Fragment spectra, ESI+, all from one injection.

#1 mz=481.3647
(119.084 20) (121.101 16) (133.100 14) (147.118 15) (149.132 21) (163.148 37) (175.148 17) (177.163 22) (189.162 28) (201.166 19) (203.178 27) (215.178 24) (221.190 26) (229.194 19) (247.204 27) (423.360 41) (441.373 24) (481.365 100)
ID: Ion C30H50NaO3+, likely [M+Na]+ of C30H50O3; structure open. Estimated probability 0.86. It comes off at 441 s.

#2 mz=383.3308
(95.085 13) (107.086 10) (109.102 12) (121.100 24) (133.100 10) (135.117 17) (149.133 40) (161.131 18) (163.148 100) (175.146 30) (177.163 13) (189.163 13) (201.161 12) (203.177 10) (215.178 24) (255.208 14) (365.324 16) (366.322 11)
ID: Fragments: 163.148 C12H19+, 149.133 C11H17+, 121.100 C9H13+. Ion C27H43O+, likely [M+H]+ of C27H42O; structure open. Likely class: Steroids and steroid derivatives. Estimated probability 0.78. It comes off at 441 s.

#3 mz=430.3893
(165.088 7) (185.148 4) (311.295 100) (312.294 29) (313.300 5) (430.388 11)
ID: The ion is C25H52NO4+. This scan alone may not settle the call. It comes off at 445 s.

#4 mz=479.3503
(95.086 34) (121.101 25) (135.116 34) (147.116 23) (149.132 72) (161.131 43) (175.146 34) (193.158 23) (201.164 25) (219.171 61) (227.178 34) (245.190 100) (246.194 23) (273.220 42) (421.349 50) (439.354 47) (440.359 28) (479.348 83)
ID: Small ions: 161.131 C12H17+, 149.132 C11H17+, 95.086 C7H11+. No formula scored well. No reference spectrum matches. It comes off at 451 s.

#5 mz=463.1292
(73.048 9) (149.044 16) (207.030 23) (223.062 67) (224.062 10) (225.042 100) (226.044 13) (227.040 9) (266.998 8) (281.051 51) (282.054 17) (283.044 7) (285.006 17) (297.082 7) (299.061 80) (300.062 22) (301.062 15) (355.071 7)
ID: No formula scored well. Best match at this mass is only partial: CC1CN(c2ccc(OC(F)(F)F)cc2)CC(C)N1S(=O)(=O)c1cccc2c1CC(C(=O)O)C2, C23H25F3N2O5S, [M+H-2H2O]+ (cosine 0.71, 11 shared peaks). It comes off at 468 s.

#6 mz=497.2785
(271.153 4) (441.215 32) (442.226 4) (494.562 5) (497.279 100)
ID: Losses from the precursor: C4H8 to 441.215. [M+Na]+ of C28H43O4P; best candidate, uncertain: bis(2,4-ditert-butylphenyl) hydrogen phosphate, CC(C)(C)c1ccc(OP(=O)(O)Oc2ccc(C(C)(C)C)cc2C(C)(C)C)c(C(C)(C)C)c1. Likely class: Organic phosphoric acids and derivatives. This ion alone may not settle the call. Estimated probability 0.51. It comes off at 501 s.

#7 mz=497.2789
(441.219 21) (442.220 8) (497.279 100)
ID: The ion is C28H43NaO4P+. This ion alone may not settle the call. It comes off at 502 s.

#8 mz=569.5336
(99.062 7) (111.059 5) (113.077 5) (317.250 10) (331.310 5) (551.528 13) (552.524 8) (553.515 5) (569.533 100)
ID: Likely inorganic or metal-containing ion. This scan alone may not settle the call. Estimated probability 0.75. It comes off at 506 s.

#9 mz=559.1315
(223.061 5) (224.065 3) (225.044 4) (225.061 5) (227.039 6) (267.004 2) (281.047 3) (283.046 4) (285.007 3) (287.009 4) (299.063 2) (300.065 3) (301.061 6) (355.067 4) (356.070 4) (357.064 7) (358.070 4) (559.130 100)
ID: Likely siloxane background ion. This scan alone may not settle the call. Estimated probability 0.93. It comes off at 507 s.

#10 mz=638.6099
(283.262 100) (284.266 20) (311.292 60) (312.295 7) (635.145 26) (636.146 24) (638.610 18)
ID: Tentative composition C40H80NO4+. Estimated probability 0.85. It comes off at 543 s.

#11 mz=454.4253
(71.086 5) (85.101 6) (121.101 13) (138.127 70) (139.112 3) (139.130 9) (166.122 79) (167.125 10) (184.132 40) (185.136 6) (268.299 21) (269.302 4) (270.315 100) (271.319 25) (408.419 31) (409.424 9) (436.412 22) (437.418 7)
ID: Losses from the precursor: H2O to 436.412, CH2O2 to 408.419. Main product ions: 270.315 C18H40N+, 184.132 C10H18NO2+, 166.122 C10H16NO+, 138.127 C9H16N+. Tentatively 10-(octadecylamino)-10-oxodecanoic acid, CCCCCCCCCCCCCCCCCCNC(=O)CCCCCCCCC(=O)O or a related isomer (C28H55NO3, [M+H]+). Likely class: Fatty Acyls. Estimated probability 0.69. It comes off at 553 s.
Chance of each structure for C28H55NO3 [M+H]+: 10-(octadecylamino)-10-oxodecanoic acid, CCCCCCCCCCCCCCCCCCNC(=O)CCCCCCCCC(=O)O 0.69 | not listed 0.31

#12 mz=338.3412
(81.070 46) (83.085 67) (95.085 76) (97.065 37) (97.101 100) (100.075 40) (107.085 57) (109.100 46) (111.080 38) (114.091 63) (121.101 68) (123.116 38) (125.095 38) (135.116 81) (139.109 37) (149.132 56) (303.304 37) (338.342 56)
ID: Losses from the precursor: H2O + NH3 to 303.304. Peaks explained: 135.116 C10H15+, 121.101 C9H13+, 97.101 C7H13+, 95.085 C7H11+. Ion C22H44NO+, likely [M+H]+ of C22H43NO; structure open. Likely class: Fatty Acyls. Estimated probability 0.96. It comes off at 555 s.

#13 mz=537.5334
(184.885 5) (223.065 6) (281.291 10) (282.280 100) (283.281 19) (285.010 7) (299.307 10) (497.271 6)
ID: The ion is C34H69N2O2+. This scan alone may not settle the call. It comes off at 557 s.

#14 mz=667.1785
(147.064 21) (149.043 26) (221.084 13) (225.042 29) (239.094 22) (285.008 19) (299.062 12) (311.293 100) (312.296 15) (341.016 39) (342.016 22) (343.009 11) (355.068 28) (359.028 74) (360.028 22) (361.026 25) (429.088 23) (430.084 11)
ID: Likely siloxane background ion. Estimated probability 0.95. It comes off at 570 s.

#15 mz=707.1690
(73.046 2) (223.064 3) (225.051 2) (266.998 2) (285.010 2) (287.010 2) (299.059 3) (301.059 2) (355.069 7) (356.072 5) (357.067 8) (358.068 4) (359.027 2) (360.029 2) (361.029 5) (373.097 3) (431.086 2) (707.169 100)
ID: Likely siloxane background ion. This scan alone may not settle the call. Estimated probability 0.93. It comes off at 571 s.

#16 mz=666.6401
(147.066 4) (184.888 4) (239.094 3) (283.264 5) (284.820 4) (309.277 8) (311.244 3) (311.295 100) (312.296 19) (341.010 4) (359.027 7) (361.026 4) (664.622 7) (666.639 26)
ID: Fragment formulas: 311.295 C20H39O2+, 309.277 C20H37O2+. Tentative composition C42H84NO4+. Estimated probability 0.64. It comes off at 575 s.
Chance of each structure for C42H84NO4 [M]+: dimethylbis[2-(octadecanoyloxy)ethyl]azanium, CCCCCCCCCCCCCCCCCC(=O)OCC[N+](C)(C)CCOC(=O)CCCCCCCCCCCCCCCCC 0.30 | not listed 0.70

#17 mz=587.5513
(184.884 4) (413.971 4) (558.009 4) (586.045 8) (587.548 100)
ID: Likely inorganic or metal-containing ion. This scan alone may not settle the call. Estimated probability 0.69. It comes off at 588 s.

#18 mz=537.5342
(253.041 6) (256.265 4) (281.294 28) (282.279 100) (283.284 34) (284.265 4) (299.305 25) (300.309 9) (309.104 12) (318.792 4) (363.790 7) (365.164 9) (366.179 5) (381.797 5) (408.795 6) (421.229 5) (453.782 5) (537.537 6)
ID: Tentatively N-[2-(hexadecanoylamino)ethyl]hexadecanamide, CCCCCCCCCCCCCCCC(=O)NCCNC(=O)CCCCCCCCCCCCCCC or a related isomer (C34H68N2O2, [M+H]+). This scan alone may not settle the call. Estimated probability 0.56. It comes off at 593 s.
Chance of each structure for C34H68N2O2 [M+H]+: N-[2-(hexadecanoylamino)ethyl]hexadecanamide, CCCCCCCCCCCCCCCC(=O)NCCNC(=O)CCCCCCCCCCCCCCC 0.56 | 2-hexyl-N-[2-(2-hexyldecanoylamino)ethyl]decanamide, CCCCCCCCC(CCCCCC)C(=O)NCCNC(=O)C(CCCCCC)CCCCCCCC 0.03 | not listed 0.41

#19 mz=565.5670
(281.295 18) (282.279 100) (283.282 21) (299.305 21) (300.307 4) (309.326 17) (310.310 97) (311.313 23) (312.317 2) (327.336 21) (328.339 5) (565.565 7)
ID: Fragments: 327.336 C20H43N2O+, 310.310 C20H40NO+, 299.305 C18H39N2O+, 282.279 C18H36NO+. [M+H]+ of C36H72N2O2; probably N-[2-(hexadecanoylamino)ethyl]octadecanamide, CCCCCCCCCCCCCCCCCC(=O)NCCNC(=O)CCCCCCCCCCCCCCC or a near isomer. Likely class: Fatty Acyls. Estimated probability 0.73. It comes off at 597 s.
Chance of each structure for C36H72N2O2 [M+H]+: N-[2-(hexadecanoylamino)ethyl]octadecanamide, CCCCCCCCCCCCCCCCCC(=O)NCCNC(=O)CCCCCCCCCCCCCCC 0.73 | not listed 0.27

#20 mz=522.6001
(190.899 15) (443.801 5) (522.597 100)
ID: Likely inorganic or metal-containing ion. This scan alone may not settle the call. Estimated probability 0.72. It comes off at 606 s.

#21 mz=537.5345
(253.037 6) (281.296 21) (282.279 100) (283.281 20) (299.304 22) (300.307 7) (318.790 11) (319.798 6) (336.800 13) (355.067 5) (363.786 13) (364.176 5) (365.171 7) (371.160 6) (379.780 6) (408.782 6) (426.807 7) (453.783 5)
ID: Fragment formulas: 299.304 C18H39N2O+, 282.279 C18H36NO+. Tentatively N-[2-(hexadecanoylamino)ethyl]hexadecanamide, CCCCCCCCCCCCCCCC(=O)NCCNC(=O)CCCCCCCCCCCCCCC or a related isomer (C34H68N2O2, [M+H]+). Likely class: Fatty Acyls. Estimated probability 0.63. It comes off at 624 s.
Chance of each structure for C34H68N2O2 [M+H]+: N-[2-(hexadecanoylamino)ethyl]hexadecanamide, CCCCCCCCCCCCCCCC(=O)NCCNC(=O)CCCCCCCCCCCCCCC 0.63 | not listed 0.37

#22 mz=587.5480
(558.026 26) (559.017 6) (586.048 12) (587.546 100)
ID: The ion is C36H72N2NaO2+. This ion alone may not settle the call. It comes off at 624 s.

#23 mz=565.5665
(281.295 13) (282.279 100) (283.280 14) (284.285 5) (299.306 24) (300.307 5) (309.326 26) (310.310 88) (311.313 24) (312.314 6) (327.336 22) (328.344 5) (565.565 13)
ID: Fragment formulas: 310.310 C20H40NO+, 309.326 C20H41N2+, 299.306 C18H39N2O+, 282.279 C18H36NO+. [M+H]+ of C36H72N2O2; probably N-[2-(hexadecanoylamino)ethyl]octadecanamide, CCCCCCCCCCCCCCCCCC(=O)NCCNC(=O)CCCCCCCCCCCCCCC or a near isomer. Likely class: Fatty Acyls. Estimated probability 0.73. It comes off at 631 s.
Chance of each structure for C36H72N2O2 [M+H]+: N-[2-(hexadecanoylamino)ethyl]octadecanamide, CCCCCCCCCCCCCCCCCC(=O)NCCNC(=O)CCCCCCCCCCCCCCC 0.73 | not listed 0.27

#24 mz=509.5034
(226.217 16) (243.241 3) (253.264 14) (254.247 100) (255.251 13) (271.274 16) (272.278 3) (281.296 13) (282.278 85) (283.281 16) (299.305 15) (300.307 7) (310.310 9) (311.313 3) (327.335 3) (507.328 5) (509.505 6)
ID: Fragment formulas: 282.278 C18H36NO+, 254.247 C16H32NO+. Tentatively N-[2-(tetradecanoylamino)ethyl]hexadecanamide, CCCCCCCCCCCCCCCC(=O)NCCNC(=O)CCCCCCCCCCCCC or a related isomer (C32H64N2O2, [M+H]+). Likely class: Fatty Acyls. Estimated probability 0.50. It comes off at 640 s.
Chance of each structure for C32H64N2O2 [M+H]+: N-[2-(tetradecanoylamino)ethyl]hexadecanamide, CCCCCCCCCCCCCCCC(=O)NCCNC(=O)CCCCCCCCCCCCC 0.50 | not listed 0.50

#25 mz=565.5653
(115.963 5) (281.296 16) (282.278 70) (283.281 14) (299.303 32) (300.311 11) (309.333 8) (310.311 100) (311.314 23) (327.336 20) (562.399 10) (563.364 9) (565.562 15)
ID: Fragments: 327.336 C20H43N2O+, 310.311 C20H40NO+, 299.303 C18H39N2O+, 282.278 C18H36NO+. [M+H]+ of C36H72N2O2; probably N-[2-(hexadecanoylamino)ethyl]octadecanamide, CCCCCCCCCCCCCCCCCC(=O)NCCNC(=O)CCCCCCCCCCCCCCC or a near isomer. Estimated probability 0.72. It comes off at 660 s.
Chance of each structure for C36H72N2O2 [M+H]+: N-[2-(hexadecanoylamino)ethyl]octadecanamide, CCCCCCCCCCCCCCCCCC(=O)NCCNC(=O)CCCCCCCCCCCCCCC 0.72 | not listed 0.28

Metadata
Species: Acinonyx jubatus
Acquired on: maXis
Study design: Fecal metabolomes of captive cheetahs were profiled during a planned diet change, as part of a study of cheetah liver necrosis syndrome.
Sample metadata: material: feces; treatment: diet transition phase 3; method: C18 UHPLC, maXis Q-TOF, positive mode; extract: 50% methanol
Dataset: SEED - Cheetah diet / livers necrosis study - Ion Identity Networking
